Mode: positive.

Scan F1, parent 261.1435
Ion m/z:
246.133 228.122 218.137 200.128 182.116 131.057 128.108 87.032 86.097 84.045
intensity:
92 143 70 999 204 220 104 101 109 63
Tentative composition C11H21N2O5+. Estimated probability 0.86. Retention 25 s.
Assigned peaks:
- 84.045 = C4H6NO+
- 86.097 = C5H12N+
- 128.108 = C7H14NO+
- 200.128 = C10H18NO3+ (loss of CH3NO2)

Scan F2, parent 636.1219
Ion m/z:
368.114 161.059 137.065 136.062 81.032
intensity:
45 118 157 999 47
Likely formula C20H27N7O13P2 ([M+H]+, ion C20H28N7O13P2+). Estimated probability 0.96. Retention 28 s.
Assigned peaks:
- 136.062 = C5H6N5+
Candidates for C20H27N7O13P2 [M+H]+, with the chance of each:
- Cc1cn(C2CC(O)C(COP(=O)(O)OC3CC(n4cnc5c(N)ncnc54)OC3COP(=O)(O)O)O2)c(=O)[nH]c1=O (12%)
- Cc1cn(C2CC(OP(=O)(O)OCC3OC(n4cnc5c(N)ncnc54)CC3O)C(COP(=O)(O)O)O2)c(=O)[nH]c1=O (3%)
- not listed (85%)

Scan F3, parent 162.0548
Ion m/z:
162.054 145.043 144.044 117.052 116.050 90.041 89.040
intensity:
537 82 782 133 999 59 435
Likely formula C9H7NO2 ([M+H]+, ion C9H8NO2+). A better scan would help confirm this. Estimated probability 0.92. Retention 162 s.
Assigned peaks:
- 116.050 = C8H6N+ (loss of CH2O2)
- 144.044 = C9H6NO+ (loss of H2O)
- 162.054 = C9H8NO2+ precursor
Candidates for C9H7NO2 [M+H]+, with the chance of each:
- 2,4-Quinolinediol, Oc1cc(O)c2ccccc2n1 (19%)
- 2,8-Quinolinediol, O=c1ccc2cccc(O)c2[nH]1 (5%)
- quinoline-2,6-diol, Oc1ccc2nc(O)ccc2c1 (4%)
- 7-hydroxy-1H-quinolin-2-one, O=c1ccc2ccc(O)cc2[nH]1 (3%)
- not listed (69%)

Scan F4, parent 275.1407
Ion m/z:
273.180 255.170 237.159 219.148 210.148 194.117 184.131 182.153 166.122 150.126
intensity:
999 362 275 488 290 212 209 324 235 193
Small ions: 166.122 C10H16NO+. Retention 168 s.

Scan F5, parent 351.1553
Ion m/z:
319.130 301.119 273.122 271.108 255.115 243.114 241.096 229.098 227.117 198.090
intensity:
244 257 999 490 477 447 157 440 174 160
Likely formula C17H22N2O6 ([M+H]+, ion C17H23N2O6+). Estimated probability 0.90. Retention 189 s.
Assigned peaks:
- 227.117 = C14H15N2O+
- 229.098 = C13H13N2O2+
- 241.096 = C14H13N2O2+
- 243.114 = C14H15N2O2+
- 271.108 = C15H15N2O3+ (loss of C2H8O3)
- 301.119 = C16H17N2O4+ (loss of CH6O2)

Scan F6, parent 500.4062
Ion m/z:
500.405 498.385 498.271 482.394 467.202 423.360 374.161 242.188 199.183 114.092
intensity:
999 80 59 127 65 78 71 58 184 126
Precursor loses H2O to 482.394. Small ions: 114.092 C6H12NO+. Retention 269 s.

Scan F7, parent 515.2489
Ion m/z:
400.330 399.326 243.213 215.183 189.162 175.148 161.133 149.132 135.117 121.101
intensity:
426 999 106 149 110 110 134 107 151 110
Small ions: 149.132 C11H17+, 135.117 C10H15+, 121.101 C9H13+. Retention 358 s.

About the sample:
Species: Ceratotherium simum simum
Mass spectrometer: maXis
Preparation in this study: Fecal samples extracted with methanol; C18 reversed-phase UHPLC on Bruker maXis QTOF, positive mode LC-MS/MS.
Extract: methanol
Material: feces
Method: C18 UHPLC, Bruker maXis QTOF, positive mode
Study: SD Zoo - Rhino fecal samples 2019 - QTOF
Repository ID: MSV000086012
